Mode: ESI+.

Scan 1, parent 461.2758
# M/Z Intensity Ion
84.0813 171 C5H10N+
191.1180 999 C11H15N2O+
285.1595 250 C17H21N2O2+
302.1865 322 C17H24N3O2+
304.2020 428 C17H26N3O2+
332.1967 215 C18H26N3O3+
389.2184 123 C20H29N4O4+ loss of C4H8O
398.2443 235 C23H32N3O3+ loss of CH5NO2
443.2656 631 C24H35N4O4+ loss of H2O
461.2766 142 C24H37N4O5+ precursor
Which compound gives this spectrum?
[M+H]+ of C24H36N4O5; a weak lead is CCC(C)C1NC(=O)C(N)Cc2cc(ccc2OC)C=CNC(=O)C(C(C)(O)CC)NC1=O or something close to it. Observed at 4.6 min.
Chance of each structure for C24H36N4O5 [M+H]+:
  CCC(C)C1NC(=O)C(N)Cc2cc(ccc2OC)C=CNC(=O)C(C(C)(O)CC)NC1=O 41%
  none of these 59%

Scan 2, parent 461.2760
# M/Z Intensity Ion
84.0815 140 C5H10N+
162.0915 103 C10H12NO+
191.1181 999 C11H15N2O+
285.1599 277 C17H21N2O2+
302.1864 282 C17H24N3O2+
304.2022 371 C17H26N3O2+
332.1969 165 C18H26N3O3+
398.2434 202 C23H32N3O3+ loss of CH5NO2
443.2656 559 C24H35N4O4+ loss of H2O
461.2795 143 C24H37N4O5+ precursor
Best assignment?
[M+H]+ of C24H36N4O5; a weak lead is CCC(C)C1NC(=O)C(N)Cc2cc(ccc2OC)C=CNC(=O)C(C(C)(O)CC)NC1=O or something close to it. Observed at 4.7 min.
Chance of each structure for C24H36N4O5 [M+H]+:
  CCC(C)C1NC(=O)C(N)Cc2cc(ccc2OC)C=CNC(=O)C(C(C)(O)CC)NC1=O 41%
  none of these 59%

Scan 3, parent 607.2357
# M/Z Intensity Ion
189.0522 27 C9H10NaO3+
233.0783 29 C11H14NaO4+
234.0862 42 C11H15NaO4+•
365.1202 40 C16H22NaO8+
379.1362 106 C17H24NaO8+
395.1309 53 C17H24NaO9+
444.1765 18 C22H29NaO8+•
445.1834 171 C22H30NaO8+
577.2272 18 C27H38NaO12+ loss of CH2O
607.2363 999 C28H40NaO13+ precursor
Annotation?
[M+Na]+ of C28H40O13; a weak lead is COc1cc(CCCO)cc(OC)c1OC(CO)Cc1cc(OC)c(OC2OC(CO)C(O)C(O)C2O)c(OC)c1 or something close to it. Observed at 4.7 min.
Chance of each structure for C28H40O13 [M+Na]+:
  COc1cc(CCCO)cc(OC)c1OC(CO)Cc1cc(OC)c(OC2OC(CO)C(O)C(O)C2O)c(OC)c1 52%
  none of these 48%

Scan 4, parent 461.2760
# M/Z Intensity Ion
84.0814 140 C5H10N+
162.0914 102 C10H12NO+
191.1180 999 C11H15N2O+
285.1599 282 C17H21N2O2+
302.1863 335 C17H24N3O2+
304.2021 381 C17H26N3O2+
332.1967 173 C18H26N3O3+
398.2439 199 C23H32N3O3+ loss of CH5NO2
443.2654 615 C24H35N4O4+ loss of H2O
461.2760 122 C24H37N4O5+ precursor
What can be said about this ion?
[M+H]+ of C24H36N4O5; a weak lead is CCC(C)C1NC(=O)C(N)Cc2cc(ccc2OC)C=CNC(=O)C(C(C)(O)CC)NC1=O or something close to it. Likely class: Polypeptides. Observed at 4.7 min.
Chance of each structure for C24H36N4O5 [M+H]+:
  CCC(C)C1NC(=O)C(N)Cc2cc(ccc2OC)C=CNC(=O)C(C(C)(O)CC)NC1=O 41%
  none of these 59%

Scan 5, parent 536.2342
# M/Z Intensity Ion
85.0290 305 C4H5O2+
97.0289 79 C5H5O2+
109.0293 36
127.0392 149 C6H7O3+
145.0497 298 C6H9O4+
163.0609 67 C6H11O5+
163.0759 186 C10H11O2+
195.1017 999 C11H15O3+
What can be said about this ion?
[M+NH4]+ of C23H34O13; a weak lead is C=CCc1cc(OC)c(OC2OC(COC3OC(CO)C(O)C(O)C3O)C(O)C(O)C2O)c(OC)c1 or something close to it. Observed at 4.7 min.
Chance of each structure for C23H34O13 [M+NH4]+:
  C=CCc1cc(OC)c(OC2OC(COC3OC(CO)C(O)C(O)C3O)C(O)C(O)C2O)c(OC)c1 23%
  none of these 77%

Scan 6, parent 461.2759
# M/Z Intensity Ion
84.0813 130 C5H10N+
162.0918 111 C10H12NO+
191.1180 999 C11H15N2O+
285.1600 286 C17H21N2O2+
302.1869 352 C17H24N3O2+
304.2019 394 C17H26N3O2+
332.1967 176 C18H26N3O3+
398.2443 192 C23H32N3O3+ loss of CH5NO2
443.2659 610 C24H35N4O4+ loss of H2O
461.2757 137 C24H37N4O5+ precursor
Which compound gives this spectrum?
[M+H]+ of C24H36N4O5; a weak lead is CCC(C)C1NC(=O)C(N)Cc2cc(ccc2OC)C=CNC(=O)C(C(C)(O)CC)NC1=O or something close to it. Likely class: Polypeptides. Observed at 4.7 min.
Chance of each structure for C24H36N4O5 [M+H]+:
  CCC(C)C1NC(=O)C(N)Cc2cc(ccc2OC)C=CNC(=O)C(C(C)(O)CC)NC1=O 41%
  none of these 59%

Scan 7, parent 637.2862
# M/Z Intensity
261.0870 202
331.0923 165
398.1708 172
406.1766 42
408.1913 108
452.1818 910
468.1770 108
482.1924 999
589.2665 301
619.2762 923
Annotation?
Ranked ion formulas (unconfirmed): C33H41N4O9+ 0.18. Mass differences fit H2O to 619.2762. Observed at 4.8 min.

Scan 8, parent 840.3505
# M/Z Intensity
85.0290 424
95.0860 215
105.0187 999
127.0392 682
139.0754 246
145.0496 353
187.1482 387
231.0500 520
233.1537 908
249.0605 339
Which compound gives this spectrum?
By mass alone: 145.0496 C6H9O4+, 127.0392 C6H7O3+, 105.0187 C3H5O4+, 95.0860 C7H11+, 85.0290 C4H5O2+. Observed at 4.8 min.

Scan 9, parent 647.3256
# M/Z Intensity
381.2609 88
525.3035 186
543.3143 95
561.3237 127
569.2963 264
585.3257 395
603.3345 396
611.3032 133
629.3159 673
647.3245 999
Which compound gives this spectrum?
Ranked ion formulas (unconfirmed): C29H52NaO14+ 0.77. Top candidate: [M+Na]+ of C29H52O14. Under C29H52NaO14+: main product ions: 629.3159 C29H50NaO13+, 603.3345 C28H52NaO12+, 585.3257 C28H50NaO11+, 569.2963 C29H45O11+, 543.3143 C26H48NaO10+, 525.3035 C26H46NaO9+, 381.2609 C20H38NaO5+. Mass differences fit H2O to 629.3159. Observed at 4.8 min.

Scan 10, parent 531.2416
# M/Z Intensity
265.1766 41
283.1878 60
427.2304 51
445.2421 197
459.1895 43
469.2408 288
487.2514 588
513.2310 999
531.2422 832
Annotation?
Mass differences fit H2O to 513.2310, CO2 to 487.2514, C3H2O3 to 445.2421. Observed at 4.9 min.

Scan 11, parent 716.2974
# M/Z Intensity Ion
67.0550 120 C5H7+
85.0290 452 C4H5O2+
97.0288 188 C5H5O2+
105.0187 999 C3H5O4+
109.0289 190 C6H5O2+
109.1015 471 C8H13+
127.0392 782 C6H7O3+
145.0496 414 C6H9O4+
231.0501 435 C9H11O7+
249.0606 218 C9H13O8+
Best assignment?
C29H50NO19+; most likely C29H46O19 as [M+NH4]+. No structure assigned. Observed at 4.9 min.

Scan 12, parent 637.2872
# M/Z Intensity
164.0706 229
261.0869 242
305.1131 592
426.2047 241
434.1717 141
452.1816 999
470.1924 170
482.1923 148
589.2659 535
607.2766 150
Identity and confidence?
Ranked ion formulas (unconfirmed): C33H41N4O9+ 0.28. Mass differences fit CH2O to 607.2766. Observed at 4.9 min.

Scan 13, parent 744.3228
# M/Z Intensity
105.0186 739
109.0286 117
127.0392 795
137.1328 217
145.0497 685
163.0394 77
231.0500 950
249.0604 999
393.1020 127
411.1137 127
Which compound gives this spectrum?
By mass alone: 145.0497 C6H9O4+, 137.1328 C10H17+, 127.0392 C6H7O3+, 109.0286 C6H5O2+, 105.0186 C3H5O4+. Observed at 4.9 min.

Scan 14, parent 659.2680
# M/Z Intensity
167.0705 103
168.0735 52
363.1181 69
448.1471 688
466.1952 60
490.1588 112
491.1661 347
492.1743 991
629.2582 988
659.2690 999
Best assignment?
Mass differences fit CH2O to 629.2582. By mass alone: 167.0705 C9H11O3+. Observed at 5.0 min.

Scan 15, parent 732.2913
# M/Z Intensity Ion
85.0290 999 C4H5O2+
97.0289 136 C5H5O2+
105.0186 653 C3H5O4+
109.0288 153 C6H5O2+
127.0392 596 C6H7O3+
141.0184 192 C6H5O4+
145.0497 338 C6H9O4+
159.0289 140 C6H7O5+
231.0500 394 C9H11O7+
249.0605 196 C9H13O8+
Annotation?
C29H50NO20+; most likely C29H46O20 as [M+NH4]+. No structure assigned. Observed at 5.0 min.

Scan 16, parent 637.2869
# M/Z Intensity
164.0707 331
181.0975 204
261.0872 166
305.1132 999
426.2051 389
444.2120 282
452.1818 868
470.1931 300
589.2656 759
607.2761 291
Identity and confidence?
Ranked ion formulas (unconfirmed): C33H41N4O9+ 0.30. Mass differences fit CH2O to 607.2761. Observed at 5.0 min.

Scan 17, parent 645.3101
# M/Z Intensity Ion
379.2464 74 C20H36NaO5+
523.2867 121
541.2980 64 C26H46NaO10+
559.3091 67 C26H48NaO11+ loss of C3H2O3
567.2772 151 C27H44NaO11+ loss of C2H6O3
583.3096 325 C28H48NaO11+ loss of CH2O3
601.3194 513 C28H50NaO12+ loss of CO2
609.2902 90
627.2997 411 C29H48NaO13+ loss of H2O
645.3088 999 C29H50NaO14+ precursor
What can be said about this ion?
C29H50NaO14+; most likely C29H50O14 as [M+Na]+. No structure assigned. Observed at 5.0 min.

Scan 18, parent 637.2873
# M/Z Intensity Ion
164.0707 440 C9H10NO2+
261.0871 263 C13H13N2O4+
305.1133 999 C15H17N2O5+
426.2047 453
444.2143 284 C23H30N3O6+
452.1819 935 C24H26N3O6+
468.1754 291
470.1927 273 C24H28N3O7+
589.2667 687 C32H37N4O7+ loss of CH4O2
607.2747 294
What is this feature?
Best ion formula, uncertain: C33H41N4O9+. Another ion of the same compound would help confirm this. Observed at 5.0 min.

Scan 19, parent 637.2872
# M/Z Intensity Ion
164.0706 439 C9H10NO2+
181.0972 220 C9H13N2O2+
263.1025 192 C13H15N2O4+
305.1131 999 C15H17N2O5+
426.2052 484
444.2131 291 C23H30N3O6+
452.1817 556 C24H26N3O6+
470.1923 237 C24H28N3O7+
589.2659 500 C32H37N4O7+ loss of CH4O2
607.2763 211 C32H39N4O8+ loss of CH2O
Best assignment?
Best ion formula, uncertain: C33H41N4O9+. Another ion of the same compound would help confirm this. Observed at 5.0 min.

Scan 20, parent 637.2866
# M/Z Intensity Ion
164.0707 439 C9H10NO2+
181.0974 205 C9H13N2O2+
305.1132 999 C15H17N2O5+
426.2050 539
444.2135 363 C23H30N3O6+
452.1819 712 C24H26N3O6+
468.1762 194 C24H26N3O7+
470.1937 265 C24H28N3O7+
589.2668 623 C32H37N4O7+ loss of CH4O2
607.2769 301 C32H39N4O8+ loss of CH2O
Identity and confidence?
Best ion formula, uncertain: C33H41N4O9+. Another ion of the same compound would help confirm this. Observed at 5.1 min.

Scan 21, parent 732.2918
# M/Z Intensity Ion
85.0290 999 C4H5O2+
97.0289 145 C5H5O2+
105.0186 699 C3H5O4+
109.0288 172 C6H5O2+
127.0392 646 C6H7O3+
141.0183 208 C6H5O4+
145.0496 361 C6H9O4+
159.0289 151 C6H7O5+
231.0501 438 C9H11O7+
249.0606 202 C9H13O8+
Best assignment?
C29H50NO20+; most likely C29H46O20 as [M+NH4]+. No structure assigned. Observed at 5.1 min.

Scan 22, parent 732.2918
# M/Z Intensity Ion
85.0290 999 C4H5O2+
97.0289 143 C5H5O2+
105.0186 725 C3H5O4+
109.0288 174 C6H5O2+
127.0392 696 C6H7O3+
141.0183 208 C6H5O4+
145.0497 362 C6H9O4+
159.0290 146 C6H7O5+
231.0500 452 C9H11O7+
249.0606 223 C9H13O8+
Annotation?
C29H50NO20+; most likely C29H46O20 as [M+NH4]+. No structure assigned. Observed at 5.1 min.

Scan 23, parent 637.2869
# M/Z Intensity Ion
164.0706 417 C9H10NO2+
181.0972 198 C9H13N2O2+
263.1029 177 C13H15N2O4+
305.1132 999 C15H17N2O5+
426.2050 521
444.2133 315 C23H30N3O6+
452.1818 655 C24H26N3O6+
470.1922 258 C24H28N3O7+
589.2659 572 C32H37N4O7+ loss of CH4O2
607.2771 271 C32H39N4O8+ loss of CH2O
Identity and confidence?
Best ion formula, uncertain: C33H41N4O9+. Another ion of the same compound would help confirm this. Observed at 5.1 min.

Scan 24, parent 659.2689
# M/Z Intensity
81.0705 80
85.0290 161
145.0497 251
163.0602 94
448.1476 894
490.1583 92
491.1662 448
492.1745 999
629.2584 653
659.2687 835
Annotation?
Mass differences fit CH2O to 629.2584. By mass alone: 163.0602 C6H11O5+, 145.0497 C6H9O4+, 85.0290 C4H5O2+, 81.0705 C6H9+. Observed at 5.1 min.

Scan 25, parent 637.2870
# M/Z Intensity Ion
164.0706 439 C9H10NO2+
181.0972 291 C9H13N2O2+
305.1132 999 C15H17N2O5+
426.2060 391
444.2133 268 C23H30N3O6+
452.1818 470 C24H26N3O6+
468.1749 188
470.1925 363 C24H28N3O7+
589.2660 561 C32H37N4O7+ loss of CH4O2
607.2766 300 C32H39N4O8+ loss of CH2O
Best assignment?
Best ion formula, uncertain: C33H41N4O9+. Another ion of the same compound would help confirm this. Observed at 5.1 min.

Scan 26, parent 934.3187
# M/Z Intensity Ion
85.0290 207 C4H5O2+
105.0190 93 C3H5O4+
109.0287 43 C6H5O2+
127.0394 132 C6H7O3+
131.0493 999 C9H7O+
141.0182 38
145.0497 49 C6H9O4+
231.0502 84 C9H11O7+
249.0609 41 C9H13O8+
313.1433 194 C19H21O4+
What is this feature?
C40H56NO24+; most likely C40H52O24 as [M+NH4]+. No structure assigned. Observed at 5.1 min.

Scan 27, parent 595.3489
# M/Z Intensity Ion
60.0816 62 C3H10N+
86.0970 121 C5H12N+
190.1226 33 C12H16NO+
207.1494 82 C12H19N2O+
236.1268 30
248.1279 46 C14H18NO3+
271.0603 67 C15H11O5+
536.2759 277 C30H38N3O6+ loss of C3H9N
567.3543 545 C32H47N4O5+ loss of CO
595.3495 999 C33H47N4O6+ precursor
Identity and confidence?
Best ion formula, uncertain: C33H47N4O6+. Observed at 5.1 min.

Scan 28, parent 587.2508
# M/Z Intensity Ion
70.0657 65 C4H8N+
122.0601 58 C7H8NO+
138.0916 71 C8H12NO+
255.1125 147 C15H15N2O2+
281.0923 82 C16H13N2O3+
282.1002 50
283.1093 67
327.0976 999 C17H15N2O5+
328.1052 181 C17H16N2O5+•
329.1138 88 C17H17N2O5+
Annotation?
C32H35N4O7+; most likely C32H34N4O7 as [M+H]+. No structure assigned. Observed at 5.1 min.

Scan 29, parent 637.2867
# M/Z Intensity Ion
164.0707 605 C9H10NO2+
172.0968 519 C8H14NO3+
182.0814 999 C9H12NO3+
196.0970 531 C10H14NO3+
303.1340 292 C16H19N2O4+
305.1135 448 C15H17N2O5+
317.1497 905 C17H21N2O4+
452.1815 234 C24H26N3O6+
474.2242 424 C24H32N3O7+
589.2664 229 C32H37N4O7+ loss of CH4O2
Which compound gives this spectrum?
Best ion formula, uncertain: C33H41N4O9+. Another ion of the same compound would help confirm this. Observed at 5.1 min.

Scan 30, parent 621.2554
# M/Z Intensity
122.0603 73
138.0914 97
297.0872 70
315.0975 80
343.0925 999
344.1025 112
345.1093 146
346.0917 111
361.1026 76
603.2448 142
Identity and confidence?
Ranked ion formulas (unconfirmed): C32H37N4O9+ 0.44. Mass differences fit H2O to 603.2448. By mass alone: 138.0914 C8H12NO+, 122.0603 C7H8NO+. Observed at 5.1 min.

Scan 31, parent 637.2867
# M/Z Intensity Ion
164.0706 545 C9H10NO2+
172.0968 522 C8H14NO3+
182.0812 999 C9H12NO3+
196.0969 435 C10H14NO3+
305.1132 351 C15H17N2O5+
317.1494 812 C17H21N2O4+
452.1815 272 C24H26N3O6+
474.2239 433 C24H32N3O7+
482.1924 380 C25H28N3O7+
619.2751 304
What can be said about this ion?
Best ion formula, uncertain: C33H41N4O9+. Another ion of the same compound would help confirm this. Observed at 5.1 min.

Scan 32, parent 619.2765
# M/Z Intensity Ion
182.0812 39
261.0869 99 C13H13N2O4+
301.1181 34
317.1502 48 C17H21N2O4+
408.1917 108 C23H26N3O4+
434.1703 52
452.1816 999 C24H26N3O6+
482.1923 713 C25H28N3O7+
589.2659 243 C32H37N4O7+ loss of CH2O
619.2759 673 C33H39N4O8+ precursor
Annotation?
C33H39N4O8+; most likely C33H38N4O8 as [M+H]+. No structure assigned. Observed at 5.1 min.

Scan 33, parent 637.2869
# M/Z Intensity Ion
164.0706 415 C9H10NO2+
182.0815 253 C9H12NO3+
251.1395 242 C13H19N2O3+
305.1133 999 C15H17N2O5+
426.2051 496
444.2125 314 C23H30N3O6+
452.1819 719 C24H26N3O6+
470.1929 222 C24H28N3O7+
589.2663 640 C32H37N4O7+ loss of CH4O2
607.2776 226 C32H39N4O8+ loss of CH2O
Annotation?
Best ion formula, uncertain: C33H41N4O9+. Another ion of the same compound would help confirm this. Observed at 5.2 min.

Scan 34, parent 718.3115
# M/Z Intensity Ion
85.0290 411 C4H5O2+
87.0082 111 C3H3O3+
97.0288 155 C5H5O2+
105.0187 999 C3H5O4+
109.0288 173 C6H5O2+
127.0392 682 C6H7O3+
145.0497 371 C6H9O4+
213.0391 82 C9H9O6+
231.0501 400 C9H11O7+
249.0606 256 C9H13O8+
What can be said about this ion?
C29H52NO19+; most likely C29H48O19 as [M+NH4]+. No structure assigned. Observed at 5.2 min.

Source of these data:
Source given for the study: Viridiplantae
Mass spectrometer: Orbitrap Fusion
Sample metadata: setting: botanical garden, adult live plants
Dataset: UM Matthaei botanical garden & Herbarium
